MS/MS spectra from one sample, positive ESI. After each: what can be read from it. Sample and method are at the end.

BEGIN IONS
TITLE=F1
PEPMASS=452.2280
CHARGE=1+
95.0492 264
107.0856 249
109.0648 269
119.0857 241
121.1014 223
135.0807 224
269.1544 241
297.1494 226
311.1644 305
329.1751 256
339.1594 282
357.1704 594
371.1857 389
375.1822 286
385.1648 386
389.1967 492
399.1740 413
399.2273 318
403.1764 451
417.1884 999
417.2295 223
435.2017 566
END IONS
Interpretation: Ion C23H34NO8+, likely [M+NH4]+ of C23H30O8; structure open. RT = 461 s.
Peak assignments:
95.0492 C6H7O+
107.0856 C8H11+
109.0648 C7H9O+
119.0857 C9H11+
121.1014 C9H13+
135.0807 C9H11O+
269.1544 C18H21O2+ (C5H13NO6 lost)
311.1644 C20H23O3+ (C3H11NO5 lost)
329.1751 C20H25O4+ (C3H9NO4 lost)
339.1594 C21H23O4+ (C2H11NO4 lost)
357.1704 C21H25O5+ (C2H9NO3 lost)
371.1857 C22H27O5+ (CH7NO3 lost)
385.1648 C22H25O6+ (CH9NO2 lost)
389.1967 C22H29O6+ (CH5NO2 lost)
403.1764 C22H27O7+ (CH7NO lost)
435.2017 C23H31O8+ (NH3 lost)

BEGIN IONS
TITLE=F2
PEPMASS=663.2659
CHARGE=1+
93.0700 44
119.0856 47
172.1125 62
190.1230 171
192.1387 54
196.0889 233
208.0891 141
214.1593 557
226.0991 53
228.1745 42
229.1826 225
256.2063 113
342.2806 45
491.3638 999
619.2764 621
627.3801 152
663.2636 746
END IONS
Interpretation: Losses from the precursor: CO2 to 619.2764. Small ions: 172.1125 C12H14N+. RT = 462 s

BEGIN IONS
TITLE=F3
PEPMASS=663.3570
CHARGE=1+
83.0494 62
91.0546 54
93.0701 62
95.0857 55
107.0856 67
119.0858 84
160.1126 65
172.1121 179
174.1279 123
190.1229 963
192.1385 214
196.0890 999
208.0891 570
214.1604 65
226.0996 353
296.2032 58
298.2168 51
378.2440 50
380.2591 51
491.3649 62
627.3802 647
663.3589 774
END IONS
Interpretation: Losses from the precursor: HCl to 627.3802. Small ions: 174.1279 C12H16N+, 172.1121 C12H14N+, 160.1126 C11H14N+, 119.0858 C9H11+, 107.0856 C8H11+, 95.0857 C7H11+, 93.0701 C7H9+, 91.0546 C7H7+, 83.0494 C5H7O+. RT = 465 s

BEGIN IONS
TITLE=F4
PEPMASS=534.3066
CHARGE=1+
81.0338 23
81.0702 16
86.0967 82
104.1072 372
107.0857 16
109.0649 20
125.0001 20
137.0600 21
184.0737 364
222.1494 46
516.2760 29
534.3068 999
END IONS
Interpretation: Candidate ion formulas, none certain: C29H44NO8+ (score 0.86, explains 92%). Assuming C29H44NO8+: fragments: 222.1494 C13H20NO2+, 137.0600 C8H9O2+, 109.0649 C7H9O+, 107.0857 C8H11+, 81.0702 C6H9+, 81.0338 C5H5O+. RT = 467 s

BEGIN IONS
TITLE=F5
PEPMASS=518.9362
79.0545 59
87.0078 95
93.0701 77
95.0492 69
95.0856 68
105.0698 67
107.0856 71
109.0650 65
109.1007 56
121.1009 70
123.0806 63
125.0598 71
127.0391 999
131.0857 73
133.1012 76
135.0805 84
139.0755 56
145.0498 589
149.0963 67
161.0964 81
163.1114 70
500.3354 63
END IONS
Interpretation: Small ions: 149.0963 C10H13O+, 145.0498 C6H9O4+, 139.0755 C8H11O2+, 135.0805 C9H11O+, 133.1012 C10H13+, 131.0857 C10H11+, 127.0391 C6H7O3+, 125.0598 C7H9O2+, 123.0806 C8H11O+, 121.1009 C9H13+, 109.0650 C7H9O+, 107.0856 C8H11+, 105.0698 C8H9+, 95.0856 C7H11+, 95.0492 C6H7O+, 93.0701 C7H9+, 87.0078 C3H3O3+, 79.0545 C6H7+. RT = 469 s

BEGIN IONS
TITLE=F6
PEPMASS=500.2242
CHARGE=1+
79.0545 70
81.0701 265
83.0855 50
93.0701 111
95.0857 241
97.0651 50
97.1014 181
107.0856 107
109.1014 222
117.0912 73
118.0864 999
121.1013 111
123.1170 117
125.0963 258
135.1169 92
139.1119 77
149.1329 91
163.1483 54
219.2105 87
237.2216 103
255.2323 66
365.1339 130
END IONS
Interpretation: Candidate ion formulas, none certain: C22H34N3O10+ (score 0.82, explains 100%). Top candidate: [M+H]+ of C22H33N3O10. Assuming C22H34N3O10+: fragment formulas: 365.1339 C17H21N2O7+, 255.2323 C16H31O2+, 237.2216 C16H29O+, 219.2105 C16H27+, 163.1483 C12H19+, 149.1329 C11H17+, 139.1119 C9H15O+, 135.1169 C10H15+, 125.0963 C8H13O+, 123.1170 C9H15+, 121.1013 C9H13+, 118.0864 C5H12NO2+, 117.0912 C6H13O2+, 109.1014 C8H13+, 107.0856 C8H11+, 97.1014 C7H13+, 97.0651 C6H9O+, 95.0857 C7H11+, 93.0701 C7H9+, 83.0855 C6H11+, 81.0701 C6H9+, 79.0545 C6H7+. RT = 471 s

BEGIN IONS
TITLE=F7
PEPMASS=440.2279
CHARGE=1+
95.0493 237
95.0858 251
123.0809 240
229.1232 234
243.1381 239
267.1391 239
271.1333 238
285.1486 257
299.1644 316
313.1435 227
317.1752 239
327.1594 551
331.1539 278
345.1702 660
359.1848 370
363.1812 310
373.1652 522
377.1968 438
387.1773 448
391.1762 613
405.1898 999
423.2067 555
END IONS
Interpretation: Ion C22H34NO8+, likely [M+NH4]+ of C22H30O8; structure open. RT = 471 s.
Peak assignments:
95.0493 C6H7O+
95.0858 C7H11+
123.0809 C8H11O+
229.1232 C15H17O2+
243.1381 C16H19O2+ (C6H15NO6 lost)
299.1644 C19H23O3+ (C3H11NO5 lost)
313.1435 C19H21O4+ (C3H13NO4 lost)
317.1752 C19H25O4+ (C3H9NO4 lost)
327.1594 C20H23O4+ (C2H11NO4 lost)
331.1539 C19H23O5+ (C3H11NO3 lost)
345.1702 C20H25O5+ (C2H9NO3 lost)
359.1848 C21H27O5+ (CH7NO3 lost)
363.1812 C20H27O6+ (C2H7NO2 lost)
373.1652 C21H25O6+ (CH9NO2 lost)
377.1968 C21H29O6+ (CH5NO2 lost)
391.1762 C21H27O7+ (CH7NO lost)

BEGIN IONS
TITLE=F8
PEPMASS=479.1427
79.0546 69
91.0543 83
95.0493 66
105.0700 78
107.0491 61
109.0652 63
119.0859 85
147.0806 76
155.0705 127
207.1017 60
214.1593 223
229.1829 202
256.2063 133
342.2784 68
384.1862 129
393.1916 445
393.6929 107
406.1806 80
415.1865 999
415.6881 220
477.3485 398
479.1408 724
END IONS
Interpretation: Small ions: 155.0705 C8H11O3+, 119.0859 C9H11+, 109.0652 C7H9O+, 107.0491 C7H7O+, 105.0700 C8H9+, 95.0493 C6H7O+, 91.0543 C7H7+, 79.0546 C6H7+. RT = 473 s

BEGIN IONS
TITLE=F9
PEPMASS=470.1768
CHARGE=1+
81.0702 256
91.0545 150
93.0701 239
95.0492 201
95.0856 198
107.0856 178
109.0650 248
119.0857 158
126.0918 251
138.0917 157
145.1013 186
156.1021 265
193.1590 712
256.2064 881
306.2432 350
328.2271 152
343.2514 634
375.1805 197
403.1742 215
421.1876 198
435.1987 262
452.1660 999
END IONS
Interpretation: Losses from the precursor: H2O to 452.1660. Candidate ion formulas, none certain: C20H28N3O10+ (score 0.57, explains 79%); C23H33ClNO5S+ (score 0.18, explains 91%). Top candidate: [M+H]+ of C20H27N3O10. Assuming C20H28N3O10+: fragments: 452.1660 C20H26N3O9+, 256.2064 C18H26N+, 193.1590 C13H21O+, 156.1021 C8H14NO2+, 145.1013 C11H13+, 138.0917 C8H12NO+, 126.0918 C7H12NO+, 119.0857 C9H11+, 109.0650 C7H9O+, 107.0856 C8H11+, 95.0856 C7H11+, 95.0492 C6H7O+, 93.0701 C7H9+, 91.0545 C7H7+, 81.0702 C6H9+. RT = 474 s

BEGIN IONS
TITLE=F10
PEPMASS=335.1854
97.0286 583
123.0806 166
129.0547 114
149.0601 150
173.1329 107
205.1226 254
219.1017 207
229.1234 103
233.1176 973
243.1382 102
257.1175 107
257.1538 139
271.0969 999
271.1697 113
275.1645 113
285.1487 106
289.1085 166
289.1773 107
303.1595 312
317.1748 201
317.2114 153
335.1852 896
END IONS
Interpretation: Composition C19H27O5+; not identified further. RT = 475 s.
Peak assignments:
97.0286 C5H5O2+
123.0806 C8H11O+
129.0547 C6H9O3+
149.0601 C9H9O2+ (C10H18O3 lost)
173.1329 C13H17+ (C6H10O5 lost)
205.1226 C13H17O2+ (C6H10O3 lost)
219.1017 C13H15O3+ (C6H12O2 lost)
229.1234 C15H17O2+ (C4H10O3 lost)
233.1176 C14H17O3+ (C5H10O2 lost)
243.1382 C16H19O2+ (C3H8O3 lost)
257.1175 C16H17O3+ (C3H10O2 lost)
257.1538 C17H21O2+ (C2H6O3 lost)
271.1697 C18H23O2+ (CH2O2 + H2O lost)
275.1645 C17H23O3+ (C2H4O2 lost)
285.1487 C18H21O3+ (CH6O2 lost)
303.1595 C18H23O4+ (CH4O lost)
317.1748 C19H25O4+ (H2O lost)
335.1852 C19H27O5+ precursor

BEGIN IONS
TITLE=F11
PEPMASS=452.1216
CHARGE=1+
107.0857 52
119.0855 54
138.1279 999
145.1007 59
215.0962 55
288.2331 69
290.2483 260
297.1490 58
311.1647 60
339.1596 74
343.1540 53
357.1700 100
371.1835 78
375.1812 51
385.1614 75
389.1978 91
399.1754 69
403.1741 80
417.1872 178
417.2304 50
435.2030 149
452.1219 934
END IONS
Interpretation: Small ions: 138.1279 C9H16N+, 119.0855 C9H11+, 107.0857 C8H11+. RT = 476 s

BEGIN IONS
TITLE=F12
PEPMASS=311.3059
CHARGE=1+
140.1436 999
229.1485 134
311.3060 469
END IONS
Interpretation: Ion C19H39N2O+, likely [M+H]+ of C19H38N2O; structure open. RT = 476 s.
Peak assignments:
140.1436 C9H18N+ (C10H21NO lost)
311.3060 C19H39N2O+ precursor

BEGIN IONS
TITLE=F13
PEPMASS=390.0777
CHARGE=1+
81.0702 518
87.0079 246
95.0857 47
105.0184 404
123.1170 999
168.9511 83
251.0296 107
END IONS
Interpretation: Small ions: 123.1170 C9H15+, 105.0184 C3H5O4+, 87.0079 C3H3O3+, 81.0702 C6H9+. Candidate ion formulas, none certain: C16H21ClNO6S+ (score 0.10, explains 90%). RT = 478 s

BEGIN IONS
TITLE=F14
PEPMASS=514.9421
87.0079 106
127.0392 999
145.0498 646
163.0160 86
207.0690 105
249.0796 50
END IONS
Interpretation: Small ions: 145.0498 C6H9O4+, 127.0392 C6H7O3+, 87.0079 C3H3O3+. RT = 478 s

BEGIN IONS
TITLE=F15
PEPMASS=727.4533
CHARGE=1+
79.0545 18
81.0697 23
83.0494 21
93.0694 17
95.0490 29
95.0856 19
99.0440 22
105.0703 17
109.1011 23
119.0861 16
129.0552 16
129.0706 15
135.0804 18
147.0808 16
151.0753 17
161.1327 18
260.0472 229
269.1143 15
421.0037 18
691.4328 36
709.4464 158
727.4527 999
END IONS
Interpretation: Losses from the precursor: 2 H2O to 691.4328. Small ions: 161.1327 C12H17+, 135.0804 C9H11O+, 129.0552 C6H9O3+, 119.0861 C9H11+, 109.1011 C8H13+, 105.0703 C8H9+, 99.0440 C5H7O2+, 95.0856 C7H11+, 95.0490 C6H7O+, 83.0494 C5H7O+, 81.0697 C6H9+, 79.0545 C6H7+. Candidate ion formulas, none certain: C39H68O10P+ (score 0.41, explains 89%); C44H64NaO7+ (score 0.12, explains 89%). RT = 481 s

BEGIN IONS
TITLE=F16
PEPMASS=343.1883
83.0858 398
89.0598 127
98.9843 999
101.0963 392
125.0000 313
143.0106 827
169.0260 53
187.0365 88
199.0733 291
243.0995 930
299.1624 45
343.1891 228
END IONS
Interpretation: Tentatively bis(2-butoxyethyl) 2-hydroxyethyl phosphate, CCCCOCCOP(=O)(OCCO)OCCOCCCC (C14H31O7P, [M+H]+). Likely class: Organic phosphoric acids and derivatives. RT = 483 s.
Structure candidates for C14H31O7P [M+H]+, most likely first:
bis(2-butoxyethyl) 2-hydroxyethyl phosphate, CCCCOCCOP(=O)(OCCO)OCCOCCCC (63%)
CCCCOCCOCCOP(=O)(O)OCCOCCCC (in silico) (5%)
none of these (32%)
Peak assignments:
83.0858 C6H11+
89.0598 C4H9O2+
98.9843 H4O4P+
101.0963 C6H13O+
125.0000 C2H6O4P+
143.0106 C2H8O5P+
169.0260 C4H10O5P+ (C10H22O2 lost)
187.0365 C4H12O6P+ (C10H20O lost)
199.0733 C6H16O5P+ (C8H16O2 lost)
243.0995 C8H20O6P+ (C6H12O lost)
299.1624 C12H28O6P+ (C2H4O lost)
343.1891 C14H32O7P+ precursor

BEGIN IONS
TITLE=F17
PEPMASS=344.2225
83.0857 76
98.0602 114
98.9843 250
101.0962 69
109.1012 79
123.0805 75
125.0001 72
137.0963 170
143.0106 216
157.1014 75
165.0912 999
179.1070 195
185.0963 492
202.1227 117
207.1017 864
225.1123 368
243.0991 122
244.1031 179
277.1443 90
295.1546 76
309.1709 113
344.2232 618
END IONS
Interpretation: Ion C21H30NO3+, likely [M+H]+ of C21H29NO3; structure open. RT = 484 s.
Peak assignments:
83.0857 C6H11+
98.0602 C5H8NO+
101.0962 C6H13O+
109.1012 C8H13+
123.0805 C8H11O+
137.0963 C9H13O+
157.1014 C12H13+ (C9H17NO3 lost)
165.0912 C10H13O2+ (C11H17NO lost)
179.1070 C11H15O2+ (C10H15NO lost)
185.0963 C13H13O+ (C8H17NO2 lost)
202.1227 C13H16NO+ (C8H14O2 lost)
207.1017 C12H15O3+ (C9H15N lost)
344.2232 C21H30NO3+ precursor

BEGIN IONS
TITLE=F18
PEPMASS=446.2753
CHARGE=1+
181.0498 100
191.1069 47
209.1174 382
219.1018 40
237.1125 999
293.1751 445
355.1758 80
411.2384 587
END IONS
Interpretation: Ion C22H40NO8+, likely [M+NH4]+ of C22H36O8; structure open. RT = 485 s.
Peak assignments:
181.0498 C9H9O4+
191.1069 C12H15O2+
209.1174 C12H17O3+
219.1018 C13H15O3+
237.1125 C13H17O4+
411.2384 C22H35O7+ (H2O + NH3 lost)

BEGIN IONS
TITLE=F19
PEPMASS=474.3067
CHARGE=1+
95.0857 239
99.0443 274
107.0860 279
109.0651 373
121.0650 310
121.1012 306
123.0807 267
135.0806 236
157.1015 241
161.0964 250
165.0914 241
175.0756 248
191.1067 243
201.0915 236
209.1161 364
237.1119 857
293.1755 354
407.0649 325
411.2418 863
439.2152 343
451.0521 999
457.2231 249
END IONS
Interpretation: Best ion formula, uncertain: C24H44NO8+. This spectrum alone may not be enough to confirm it. RT = 486 s.
Peak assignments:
95.0857 C7H11+
99.0443 C5H7O2+
107.0860 C8H11+
109.0651 C7H9O+
121.0650 C8H9O+
121.1012 C9H13+
123.0807 C8H11O+
135.0806 C9H11O+
157.1015 C12H13+
161.0964 C11H13O+
165.0914 C10H13O2+
175.0756 C11H11O2+
191.1067 C12H15O2+
201.0915 C13H13O2+
237.1119 C13H17O4+

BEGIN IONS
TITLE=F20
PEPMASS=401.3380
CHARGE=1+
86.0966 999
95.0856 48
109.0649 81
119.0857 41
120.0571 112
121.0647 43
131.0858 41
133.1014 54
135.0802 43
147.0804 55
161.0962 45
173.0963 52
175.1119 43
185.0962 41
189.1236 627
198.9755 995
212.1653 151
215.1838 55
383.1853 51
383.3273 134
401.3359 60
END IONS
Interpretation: Best ion formula, uncertain: C22H45N2O4+. This spectrum alone may not be enough to confirm it. RT = 489 s.
Peak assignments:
86.0966 C5H12N+
95.0856 C7H11+
109.0649 C7H9O+
119.0857 C9H11+
120.0571 C8H8O+•
121.0647 C8H9O+
131.0858 C10H11+
133.1014 C10H13+
135.0802 C9H11O+
147.0804 C10H11O+
161.0962 C11H13O+
173.0963 C12H13O+
175.1119 C12H15O+
185.0962 C13H13O+
189.1236 C8H17N2O3+
212.1653 C12H22NO2+ (C10H23NO2 lost)
383.3273 C22H43N2O3+ (H2O lost)
401.3359 C22H45N2O4+ precursor

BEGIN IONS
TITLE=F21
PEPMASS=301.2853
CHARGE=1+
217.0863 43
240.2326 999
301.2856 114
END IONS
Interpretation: Ion C17H37N2O2+, likely [M+H]+ of C17H36N2O2; structure open. RT = 491 s.
Structure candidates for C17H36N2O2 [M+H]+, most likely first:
lauramidopropyl dimethylamine oxide, CCCCCCCCCCCC(=O)NCCC[N+](C)(C)[O-] (49%)
none of these (51%)
Peak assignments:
240.2326 C15H30NO+ (C2H7NO lost)
301.2856 C17H37N2O2+ precursor

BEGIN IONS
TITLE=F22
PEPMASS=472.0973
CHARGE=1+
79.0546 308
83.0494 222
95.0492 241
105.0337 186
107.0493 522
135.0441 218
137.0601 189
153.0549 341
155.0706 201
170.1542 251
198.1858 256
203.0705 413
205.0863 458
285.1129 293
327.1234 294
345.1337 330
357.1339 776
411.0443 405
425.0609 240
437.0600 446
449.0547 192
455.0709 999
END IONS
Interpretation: Best ion formula, uncertain: C20H27BrNO7+. RT = 491 s.
Peak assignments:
79.0546 C6H7+
83.0494 C5H7O+
95.0492 C6H7O+
105.0337 C7H5O+
107.0493 C7H7O+
135.0441 C8H7O2+
137.0601 C8H9O2+
153.0549 C8H9O3+
155.0706 C8H11O3+
170.1542 C10H20NO+
198.1858 C12H24NO+
203.0705 C12H11O3+
205.0863 C12H13O3+
285.1129 C17H17O4+ (C3H10BrNO3 lost)
327.1234 C19H19O5+ (CH8BrNO2 lost)
345.1337 C19H21O6+ (CH6BrNO lost)
411.0443 C18H20BrO6+ (C2H7NO lost)
425.0609 C19H22BrO6+ (CH5NO lost)
437.0600 C20H22BrO6+ (H2O + NH3 lost)
455.0709 C20H24BrO7+ (NH3 lost)

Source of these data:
Source given for the study: Ocean Environmental Samples
Instrument: Q Exactive
Method: Q Exactive LC-MS
Project: 220420 PlumesBlooms EnvMetabOrbi
MassIVE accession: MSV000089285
